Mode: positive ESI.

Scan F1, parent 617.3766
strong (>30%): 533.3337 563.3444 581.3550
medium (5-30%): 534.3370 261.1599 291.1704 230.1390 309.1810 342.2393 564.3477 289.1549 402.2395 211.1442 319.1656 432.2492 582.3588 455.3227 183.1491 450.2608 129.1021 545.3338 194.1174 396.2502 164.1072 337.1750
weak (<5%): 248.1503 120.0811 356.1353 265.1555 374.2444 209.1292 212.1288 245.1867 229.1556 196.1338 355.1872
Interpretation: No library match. No formula scored well. Precursor loses 2 H2O to 581.3550, 3 H2O to 563.3444. Small ions: 164.1072 C10H14NO+. Observed at 3.5 min.

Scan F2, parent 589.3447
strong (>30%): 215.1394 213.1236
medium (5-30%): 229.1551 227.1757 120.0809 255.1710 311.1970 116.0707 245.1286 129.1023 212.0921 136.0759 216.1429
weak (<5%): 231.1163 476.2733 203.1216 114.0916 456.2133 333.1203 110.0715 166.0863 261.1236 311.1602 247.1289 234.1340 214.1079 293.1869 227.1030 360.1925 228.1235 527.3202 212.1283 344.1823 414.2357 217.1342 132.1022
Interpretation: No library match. No formula scored well. Small ions: 116.0707 C5H10NO2+. Observed at 3.5 min.

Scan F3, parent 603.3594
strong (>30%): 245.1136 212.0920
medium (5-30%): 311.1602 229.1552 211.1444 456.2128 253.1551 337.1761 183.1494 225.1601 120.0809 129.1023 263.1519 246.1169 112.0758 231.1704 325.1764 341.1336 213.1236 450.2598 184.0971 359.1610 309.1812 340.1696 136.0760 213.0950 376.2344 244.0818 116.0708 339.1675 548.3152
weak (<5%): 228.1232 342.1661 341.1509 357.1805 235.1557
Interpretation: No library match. No formula scored well. Small ions: 116.0708 C5H10NO2+, 112.0758 C6H10NO+. Observed at 3.5 min.

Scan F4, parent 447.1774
strong (>30%): 254.1026 [C12H16NO5+] 120.0810 359.1606 [C19H23N2O5+ loss of C3H4O3] 273.1350 228.1234 [C11H18NO4+]
medium (5-30%): 188.0709 [C11H10NO2+] 282.0975 [C13H16NO6+] 116.0707 [C5H10NO2+] 166.0864 [C9H12NO2+] 212.0921 [C10H14NO4+] 182.1178 [C10H16NO2+] 287.1429 [C21H19O+] 297.1450 [C14H21N2O5+] 315.1552 [C14H23N2O6+] 183.0765 [C8H11N2O3+] 401.1726 [C21H25N2O6+ loss of CH2O2] 263.1394 [C14H19N2O3+] 205.0975 [C11H13N2O2+] 286.1079 [C16H16NO4+] 270.1338 [C13H20NO5+] 205.0725 304.1189 [C16H18NO5+] 332.1135 [C17H18NO6+] 252.1232 [C13H18NO4+] 184.0606 [C8H10NO4+] 289.1546 [C16H21N2O3+] 245.1858 383.1607 [C21H23N2O5+ loss of CH2O2 + H2O] 140.0707 [C7H10NO2+] 236.0915 [C12H14NO4+] 132.1020 [C6H14NO2+] 269.1502 [C13H21N2O4+] 167.0820 [C8H11N2O2+] 298.1284 [C14H20NO6+] 114.0551 [C5H8NO2+] 129.1022
Interpretation: Likely formula C22H26N2O8 ([M+H]+, ion C22H27N2O8+). Observed at 3.5 min.

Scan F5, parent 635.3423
strong (>30%): 573.3402 [C29H45N6O6+ loss of CH2O3] 555.3297 426.2716 408.2612
medium (5-30%): 574.3434 206.1542 [C13H20NO+] 556.3330 229.1549 [C11H21N2O3+] 120.0809 390.2510 [C20H32N5O3+] 234.1487 [C14H20NO2+] 212.0918 [C10H14NO4+] 253.1664 [C12H21N4O2+] 347.2078 373.2246 [C20H29N4O3+] 545.3452 [C28H45N6O5+ loss of C2H2O4] 227.1027 [C10H15N2O4+] 427.2743 136.0758
weak (<5%): 538.3021 496.2803 [C28H38N3O5+] 321.1448 [C16H21N2O5+] 391.2336 348.2283 325.1760 358.1978 213.1234 166.0866 129.1025 351.1556 409.2643 233.1651 510.3085 110.0713 263.1398 251.1764
Interpretation: Likely formula C30H46N6O9 ([M+H]+, ion C30H47N6O9+). A better scan would help confirm this. Observed at 3.6 min.

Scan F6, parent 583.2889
strong (>30%): 583.2882 [C29H39N6O7+ (precursor)] 469.2566 [C24H33N6O4+]
medium (5-30%): 271.1404 [C11H19N4O4+] 120.0809 436.2198 [C20H30N5O6+] 313.1551 [C18H21N2O3+] 211.1080 [C10H15N2O3+] 470.2594 254.1136 [C11H16N3O4+] 452.2297 [C24H30N5O4+] 322.1882 [C15H24N5O3+] 401.1822 [C20H25N4O5+]
weak (<5%): 418.2086 [C20H28N5O5+] 229.1549 [C11H21N2O3+] 231.0979 [C9H15N2O5+] 437.2224 166.0864 [C9H12NO2+] 236.1028 [C11H14N3O3+] 259.1560 [C14H19N4O+] 289.1507 [C11H21N4O5+] 112.0869 [C5H10N3+] 229.1190 373.1874 [C19H25N4O4+] 157.1088 [C6H13N4O+] 565.2784 [C29H37N6O6+ loss of H2O] 263.1396 [C14H19N2O3+] 304.1772 [C15H22N5O2+] 325.1767 305.1614 [C15H21N4O3+] 129.1024 140.0819 [C6H10N3O+] 390.2142 [C19H28N5O4+] 213.1238 [C10H17N2O3+] 212.0918 [C10H14NO4+] 264.1430 339.1192
Interpretation: Likely formula C29H38N6O7 ([M+H]+, ion C29H39N6O7+). Observed at 3.6 min.

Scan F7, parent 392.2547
strong (>30%): 233.1651 [C14H21N2O+] 120.0808
medium (5-30%): 261.1599 [C15H21N2O2+] 245.1862 [C12H25N2O3+] 234.1685
weak (<5%): 121.0841 132.1020
Interpretation: [M+H]+ of C21H33N3O4; a weak lead is Phe-Leu-Leu, CC(C)CC(NC(=O)C(CC(C)C)NC(=O)C(N)Cc1ccccc1)C(=O)O or something close to it. Observed at 3.6 min.
Structure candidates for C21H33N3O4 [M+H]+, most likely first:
Phe-Leu-Leu, CC(C)CC(NC(=O)C(CC(C)C)NC(=O)C(N)Cc1ccccc1)C(=O)O, p=0.34
Phe-Leu-Ile, CCC(C)C(NC(=O)C(CC(C)C)NC(=O)C(N)Cc1ccccc1)C(=O)O, p=0.14
Phe-Ile-Leu, CCC(C)C(NC(=O)C(N)Cc1ccccc1)C(=O)NC(CC(C)C)C(=O)O, p=0.08
Phe-Ile-Ile, CCC(C)C(NC(=O)C(NC(=O)C(N)Cc1ccccc1)C(C)CC)C(=O)O, p=0.05
something else, p=0.39

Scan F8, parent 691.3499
strong (>30%): 213.1236 [C10H17N2O3+]
medium (5-30%): 201.1235 [C9H17N2O3+] 332.1643 214.1272 116.0707 [C5H10NO2+] 287.1426 173.1286 [C8H17N2O2+]
weak (<5%): 245.1286 [C14H17N2O2+] 251.1215 229.1550 360.1923 104.0529 120.0809 217.1339
Interpretation: Ion formula probably C33H51N6O8S+. Observed at 3.6 min.

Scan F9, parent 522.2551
strong (>30%): 460.2560 [C23H34N5O5+ loss of CH2O3] 442.2453
medium (5-30%): 120.0809 129.1024 461.2594 225.1234 [C11H17N2O3+] 259.0817 [C11H15O7+] 262.1078 [C14H16NO4+] 261.1234 [C14H17N2O3+] 263.1393 [C14H19N2O3+] 383.1975 [C22H27N2O4+] 432.2605 [C22H34N5O4+ loss of C2H2O4] 243.0867 [C11H15O6+] 182.1175 [C10H16NO2+] 443.2505 156.0772 [C6H10N3O2+] 232.1446 [C13H18N3O+] 243.1342 [C11H19N2O4+] 337.1911 [C21H25N2O2+] 295.1771 [C14H23N4O3+] 132.1020 [C6H14NO2+] 136.0759
weak (<5%): 390.2027 [C20H28N3O5+] 110.0714 [C5H8N3+] 401.2072 [C22H29N2O5+] 238.1076 [C12H16NO4+] 425.2191 [C23H29N4O4+ loss of CH7NO4] 166.0865 [C9H12NO2+] 233.1654 [C14H21N2O+] 312.1444 [C15H22NO6+] 478.2162 478.2659 [C23H36N5O6+ loss of CO2] 212.0918 [C10H14NO4+] 147.1129 [C6H15N2O2+] 379.2129 340.1393
Interpretation: Ion formula probably C24H36N5O8+. This spectrum alone may not be enough to confirm it. Observed at 3.6 min.

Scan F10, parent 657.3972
strong (>30%): 360.1923 [C19H26N3O4+]
medium (5-30%): 263.1394 [C14H19N2O3+] 361.1957 199.1444 [C10H19N2O2+]
weak (<5%): 197.1286 [C10H17N2O2+] 459.2610 195.1127 169.1338 296.1974 166.0865 171.1494
Interpretation: Likely CC(C)C(N)C(=O)NC(C(=O)NC(C(=O)N1CCCC1C(=O)N1CCCC1C(=O)NC(Cc1ccccc1)C(=O)O)C(C)C)C(C)C or a close isomer (C34H52N6O7, [M+H]+). Observed at 3.6 min.
Structure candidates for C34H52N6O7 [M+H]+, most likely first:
CC(C)C(N)C(=O)NC(C(=O)NC(C(=O)N1CCCC1C(=O)N1CCCC1C(=O)NC(Cc1ccccc1)C(=O)O)C(C)C)C(C)C, p=0.72
something else, p=0.28

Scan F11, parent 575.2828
strong (>30%): 531.2932 [C26H39N6O6+ loss of CO2] 234.0877 [C11H12N3O3+] 175.1192 [C6H15N4O2+]
medium (5-30%): 329.1862 [C19H25N2O3+] 532.2960 376.1983 120.0809 229.1551 [C11H21N2O3+] 513.2830 [C26H37N6O5+ loss of CH2O3] 347.1724 [C17H23N4O4+] 182.1178 [C10H16NO2+] 322.1877 [C15H24N5O3+] 164.1074 [C10H14NO+] 158.0926 [C6H12N3O2+] 357.1816 [C20H25N2O4+]
weak (<5%): 503.2984 [C25H39N6O5+ loss of C2O3] 319.1766 283.1813 [C18H23N2O+] 339.1714 [C20H23N2O3+] 305.1615 [C15H21N4O3+] 311.1758 [C19H23N2O2+] 112.0869 [C5H10N3+] 400.2361 487.3039 192.1022 235.0910 136.0758 271.1411 496.2567 348.1702 212.0918 270.1343 348.1082 116.0708 198.0918 228.1236
Interpretation: Ion formula probably C27H39N6O8+. This spectrum alone may not be enough to confirm it. Observed at 3.6 min.
Structure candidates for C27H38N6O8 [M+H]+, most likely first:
NC(=O)CCC(NC(=O)C1CCCN1C(=O)C1CCCN1C(=O)C(N)Cc1ccccc1)C(=O)NC(CO)C(=O)O, p=0.54
something else, p=0.46

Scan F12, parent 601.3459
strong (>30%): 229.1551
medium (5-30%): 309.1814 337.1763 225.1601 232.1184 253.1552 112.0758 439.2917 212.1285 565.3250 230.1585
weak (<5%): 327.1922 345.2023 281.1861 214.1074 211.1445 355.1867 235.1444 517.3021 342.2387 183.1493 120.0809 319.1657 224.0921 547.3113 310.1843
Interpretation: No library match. Tentative formulas, best first: C28H49N4O10+, score 0.10. Small ions: 112.0758 C6H10NO+. Observed at 3.7 min.

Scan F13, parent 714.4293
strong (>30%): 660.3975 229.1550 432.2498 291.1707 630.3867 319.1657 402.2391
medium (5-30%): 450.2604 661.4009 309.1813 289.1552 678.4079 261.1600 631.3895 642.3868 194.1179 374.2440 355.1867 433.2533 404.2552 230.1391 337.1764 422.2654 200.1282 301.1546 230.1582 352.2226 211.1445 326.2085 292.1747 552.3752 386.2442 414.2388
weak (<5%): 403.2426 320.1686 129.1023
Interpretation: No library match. No formula scored well. Precursor loses 2 H2O to 678.4079, 3 H2O to 660.3975. Observed at 3.7 min.

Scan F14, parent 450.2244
strong (>30%): 262.1078 [C14H16NO4+] 120.0810 189.0760 [C8H13O5+] 234.1129 [C13H16NO3+] 189.1236 [C8H17N2O3+] 256.1549 [C13H22NO4+] 304.1184 [C16H18NO5+]
medium (5-30%): 302.1604 [C14H24NO6+] 238.1079 [C12H16NO4+] 359.1604 [C19H23N2O5+ loss of C3H9NO2] 256.1189 [C12H18NO5+] 274.1653 [C13H24NO5+] 182.1178 [C10H16NO2+] 305.1220 284.1135 [C13H18NO6+] 286.1075 [C16H16NO4+] 341.2078 [C17H29N2O5+] 360.1642 257.1398 332.1135 [C17H18NO6+] 136.0759 290.1218 263.1114 216.1026 [C13H14NO2+] 166.0866 [C9H12NO2+] 295.2019 [C16H27N2O3+] 132.1023 [C6H14NO2+] 244.0973 [C14H14NO3+] 110.0715 [C5H8N3+] 210.1128 [C11H16NO3+] 212.0920 [C10H14NO4+] 115.0390 [C5H7O3+] 261.1449 [C11H21N2O5+] 121.0843 240.1231 [C12H18NO4+]
weak (<5%): 129.1023
Interpretation: Ion formula probably C22H32N3O7+. This ion alone may not settle the call. Observed at 3.7 min.

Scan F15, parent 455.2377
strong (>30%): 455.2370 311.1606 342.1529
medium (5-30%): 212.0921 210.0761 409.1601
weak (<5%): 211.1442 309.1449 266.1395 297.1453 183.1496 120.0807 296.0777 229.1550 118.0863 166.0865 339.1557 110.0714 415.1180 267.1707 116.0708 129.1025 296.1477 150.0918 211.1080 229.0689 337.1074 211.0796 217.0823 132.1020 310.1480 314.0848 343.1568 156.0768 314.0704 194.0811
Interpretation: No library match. No formula scored well. Small ions: 118.0863 C5H12NO2+. Observed at 3.7 min.

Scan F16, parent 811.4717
strong (>30%): 360.1923
medium (5-30%): 263.1394 [C14H19N2O3+] 353.2188 424.2925 325.2238 [C16H29N4O3+] 361.1958 452.2870 254.1503 [C12H20N3O3+] 407.2658 197.1287 [C10H17N2O2+] 169.1339 [C9H17N2O+]
weak (<5%): 226.1555 308.1975 155.0816 195.1131 379.2714 459.2606 450.2725
Interpretation: Ion formula probably C41H63N8O9+. Observed at 3.7 min.

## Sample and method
MS platform: Q Exactive
Preparation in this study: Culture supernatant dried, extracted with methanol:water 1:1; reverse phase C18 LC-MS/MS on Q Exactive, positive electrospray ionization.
Sample: run type: medium control; extract: methanol-water (1:1); method: C18 reverse phase, positive mode, Q Exactive
Data set: Populus trees 153 microbial isolates
Accession: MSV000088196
